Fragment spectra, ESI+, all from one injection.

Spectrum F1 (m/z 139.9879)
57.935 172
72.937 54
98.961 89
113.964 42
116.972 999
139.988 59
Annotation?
Reads as inorganic or metal-containing ion. (p = 0.80). Observed at 11.5 min.

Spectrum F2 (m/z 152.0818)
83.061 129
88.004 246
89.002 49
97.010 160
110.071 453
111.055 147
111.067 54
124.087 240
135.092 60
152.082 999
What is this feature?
Ion formula probably C7H10N3O+. (p = 0.75). Observed at 11.6 min.
Peaks: 83.061: C4H7N2+; 110.071: C5H8N3+; 111.055: C5H7N2O+; 124.087: C6H10N3+; 152.082: C7H10N3O+ precursor

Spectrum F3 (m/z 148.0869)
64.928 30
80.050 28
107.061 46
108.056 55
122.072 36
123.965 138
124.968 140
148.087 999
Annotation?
Ion formula probably C8H10N3+. Observed at 11.6 min.

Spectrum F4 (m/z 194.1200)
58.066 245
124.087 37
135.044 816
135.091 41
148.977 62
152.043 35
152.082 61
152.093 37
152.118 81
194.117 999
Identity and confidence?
C11H16NO2+; most likely C11H15NO2 as [M+H]+. No structure assigned. (p = 0.86). Observed at 11.6 min.
Peaks: 58.066: C3H8N+; 135.044: C8H7O2+; 194.117: C11H16NO2+ precursor

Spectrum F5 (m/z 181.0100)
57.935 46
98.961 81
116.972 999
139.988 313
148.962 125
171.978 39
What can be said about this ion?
Reads as inorganic or metal-containing ion. (p = 0.80). Observed at 11.6 min.

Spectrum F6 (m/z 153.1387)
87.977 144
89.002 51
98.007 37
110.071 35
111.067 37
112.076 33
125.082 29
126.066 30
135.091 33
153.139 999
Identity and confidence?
The ion is C9H17N2+. This ion alone may not settle the call. Observed at 11.6 min.

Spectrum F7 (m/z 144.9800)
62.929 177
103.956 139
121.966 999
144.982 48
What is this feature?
Reads as inorganic or metal-containing ion. A better scan would help confirm this. (p = 0.77). Observed at 11.7 min.

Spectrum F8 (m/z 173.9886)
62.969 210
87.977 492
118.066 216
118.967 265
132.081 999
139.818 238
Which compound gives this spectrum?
Unassigned. Observed at 11.7 min.

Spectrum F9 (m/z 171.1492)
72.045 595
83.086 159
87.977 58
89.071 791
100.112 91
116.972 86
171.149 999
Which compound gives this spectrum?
C9H19N2O+; most likely C9H18N2O as [M+H]+. No structure assigned. (p = 0.89). Observed at 11.7 min.
Peaks: 72.045: C3H6NO+; 83.086: C6H11+; 89.071: C3H9N2O+; 100.112: C6H14N+; 171.149: C9H19N2O+ precursor
Chance of each structure for C9H18N2O [M+H]+: 0.15 3-Cyclohexyl-1,1-dimethylurea, CN(C)C(=O)NC1CCCCC1; 0.85 none of these

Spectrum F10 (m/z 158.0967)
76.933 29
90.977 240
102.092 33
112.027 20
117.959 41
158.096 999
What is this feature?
Reads as inorganic or metal-containing ion. A better scan would help confirm this. (p = 0.62). Observed at 11.7 min.

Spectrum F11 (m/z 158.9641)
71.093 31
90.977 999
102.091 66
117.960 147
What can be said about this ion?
Reads as inorganic or metal-containing ion. (p = 0.80). Observed at 11.8 min.

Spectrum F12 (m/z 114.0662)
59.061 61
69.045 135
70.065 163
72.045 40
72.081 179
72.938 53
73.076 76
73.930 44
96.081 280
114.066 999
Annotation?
C4H8N3O+; most likely C4H7N3O as [M+H]+. No structure assigned. Observed at 11.8 min.

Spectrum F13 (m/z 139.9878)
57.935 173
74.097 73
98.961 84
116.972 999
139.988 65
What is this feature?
Reads as inorganic or metal-containing ion. A better scan would help confirm this. (p = 0.78). Observed at 12.1 min.

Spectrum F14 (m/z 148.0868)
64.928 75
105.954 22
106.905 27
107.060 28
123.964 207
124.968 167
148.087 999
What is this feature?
Ion formula probably C8H10N3+. Possibly formed in the source. Observed at 12.1 min.

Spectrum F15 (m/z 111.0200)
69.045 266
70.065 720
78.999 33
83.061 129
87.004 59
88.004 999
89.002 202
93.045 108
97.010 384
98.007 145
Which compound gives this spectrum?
Unassigned. Observed at 12.1 min.

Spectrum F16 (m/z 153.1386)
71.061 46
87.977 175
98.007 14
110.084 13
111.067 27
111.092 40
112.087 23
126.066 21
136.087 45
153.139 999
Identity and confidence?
Ion formula probably C9H17N2+. A better scan would help confirm this. Observed at 12.1 min.

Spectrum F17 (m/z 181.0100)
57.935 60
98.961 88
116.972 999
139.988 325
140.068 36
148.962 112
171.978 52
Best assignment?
Reads as inorganic or metal-containing ion. (p = 0.80). Observed at 12.1 min.

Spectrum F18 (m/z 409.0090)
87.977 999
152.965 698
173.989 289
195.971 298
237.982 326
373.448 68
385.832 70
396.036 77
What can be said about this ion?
Reads as inorganic or metal-containing ion. (p = 0.80). Observed at 12.2 min.

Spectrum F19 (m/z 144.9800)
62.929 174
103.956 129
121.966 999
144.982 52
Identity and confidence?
Reads as inorganic or metal-containing ion. A better scan would help confirm this. (p = 0.77). Observed at 12.2 min.

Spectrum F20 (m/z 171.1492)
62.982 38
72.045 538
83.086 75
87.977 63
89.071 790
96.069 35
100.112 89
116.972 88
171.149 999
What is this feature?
C9H19N2O+; most likely C9H18N2O as [M+H]+. No structure assigned. (p = 0.88). Observed at 12.2 min.
Peaks: 72.045: C3H6NO+; 83.086: C6H11+; 89.071: C3H9N2O+; 100.112: C6H14N+; 171.149: C9H19N2O+ precursor
Chance of each structure for C9H18N2O [M+H]+: 0.15 3-Cyclohexyl-1,1-dimethylurea, CN(C)C(=O)NC1CCCCC1; 0.85 none of these

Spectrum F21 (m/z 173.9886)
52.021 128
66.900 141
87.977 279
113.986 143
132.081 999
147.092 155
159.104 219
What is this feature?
No annotation. Observed at 12.2 min.

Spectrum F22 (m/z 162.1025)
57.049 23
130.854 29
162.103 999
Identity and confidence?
The ion is C9H12N3+. A better scan would help confirm this. Observed at 12.4 min.

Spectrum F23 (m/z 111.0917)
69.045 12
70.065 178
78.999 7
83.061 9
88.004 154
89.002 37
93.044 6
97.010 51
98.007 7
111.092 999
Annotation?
The ion is C6H11N2+. Observed at 12.4 min.

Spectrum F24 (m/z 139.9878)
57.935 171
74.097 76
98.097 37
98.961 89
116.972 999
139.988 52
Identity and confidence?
Reads as nickel adduct ion (NiC4H6N2+). (p = 0.60). Observed at 12.6 min.

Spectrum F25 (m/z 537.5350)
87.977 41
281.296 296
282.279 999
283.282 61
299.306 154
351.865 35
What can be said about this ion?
Tentatively N-[2-(hexadecanoylamino)ethyl]hexadecanamide, CCCCCCCCCCCCCCCC(=O)NCCNC(=O)CCCCCCCCCCCCCCC or a related isomer (C34H68N2O2, [M+H]+). Class: Fatty Acyls. (p = 0.51). Observed at 12.6 min.
Peaks: 281.296: C18H37N2+; 282.279: C18H36NO+; 299.306: C18H39N2O+
Chance of each structure for C34H68N2O2 [M+H]+: 0.42 N-[2-(hexadecanoylamino)ethyl]hexadecanamide, CCCCCCCCCCCCCCCC(=O)NCCNC(=O)CCCCCCCCCCCCCCC; 0.58 none of these

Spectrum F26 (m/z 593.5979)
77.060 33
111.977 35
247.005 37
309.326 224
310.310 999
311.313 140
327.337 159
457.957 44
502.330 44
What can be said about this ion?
Tentatively CCCCCCCCCCCCCCCCCC(=O)NCCNC(=O)CCCCCCCCCCCCCCCCC or a related isomer (C38H76N2O2, [M+H]+). (p = 0.52). Observed at 12.6 min.
Peaks: 309.326: C20H41N2+; 310.310: C20H40NO+; 327.337: C20H43N2O+
Chance of each structure for C38H76N2O2 [M+H]+: 0.44 CCCCCCCCCCCCCCCCCC(=O)NCCNC(=O)CCCCCCCCCCCCCCCCC; 0.56 none of these

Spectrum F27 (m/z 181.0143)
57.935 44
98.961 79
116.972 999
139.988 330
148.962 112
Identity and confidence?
Reads as inorganic or metal-containing ion. (p = 0.80). Observed at 12.7 min.

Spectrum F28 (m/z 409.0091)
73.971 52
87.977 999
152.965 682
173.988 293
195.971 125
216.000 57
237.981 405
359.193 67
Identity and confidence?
Reads as inorganic or metal-containing ion. (p = 0.80). Observed at 12.7 min.

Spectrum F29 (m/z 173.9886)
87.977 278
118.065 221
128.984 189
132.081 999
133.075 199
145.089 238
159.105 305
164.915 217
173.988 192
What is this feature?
Unassigned. Observed at 12.7 min.

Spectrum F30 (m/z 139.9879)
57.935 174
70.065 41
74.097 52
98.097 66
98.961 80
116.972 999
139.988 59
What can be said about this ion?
Reads as nickel adduct ion (NiC4H6N2+). (p = 0.60). Observed at 13.1 min.

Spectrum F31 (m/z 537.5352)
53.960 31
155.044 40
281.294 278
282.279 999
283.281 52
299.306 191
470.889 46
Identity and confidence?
Tentatively N-[2-(hexadecanoylamino)ethyl]hexadecanamide, CCCCCCCCCCCCCCCC(=O)NCCNC(=O)CCCCCCCCCCCCCCC or a related isomer (C34H68N2O2, [M+H]+). (p = 0.51). Observed at 13.1 min.
Peaks: 281.294: C18H37N2+; 282.279: C18H36NO+; 299.306: C18H39N2O+
Chance of each structure for C34H68N2O2 [M+H]+: 0.42 N-[2-(hexadecanoylamino)ethyl]hexadecanamide, CCCCCCCCCCCCCCCC(=O)NCCNC(=O)CCCCCCCCCCCCCCC; 0.58 none of these

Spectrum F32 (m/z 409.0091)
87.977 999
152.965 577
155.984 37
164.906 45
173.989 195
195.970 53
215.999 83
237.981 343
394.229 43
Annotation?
Reads as inorganic or metal-containing ion. (p = 0.80). Observed at 13.2 min.

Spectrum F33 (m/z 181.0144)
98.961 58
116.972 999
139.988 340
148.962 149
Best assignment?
Reads as inorganic or metal-containing ion. (p = 0.80). Observed at 13.2 min.

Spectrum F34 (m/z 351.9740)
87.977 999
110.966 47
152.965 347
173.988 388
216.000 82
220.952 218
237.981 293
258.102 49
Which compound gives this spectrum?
Reads as inorganic or metal-containing ion. (p = 0.80). Observed at 13.4 min.

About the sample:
MS platform: Q Exactive
Run type: blank
Dataset: ABX 3D Mouse Plates 22-28
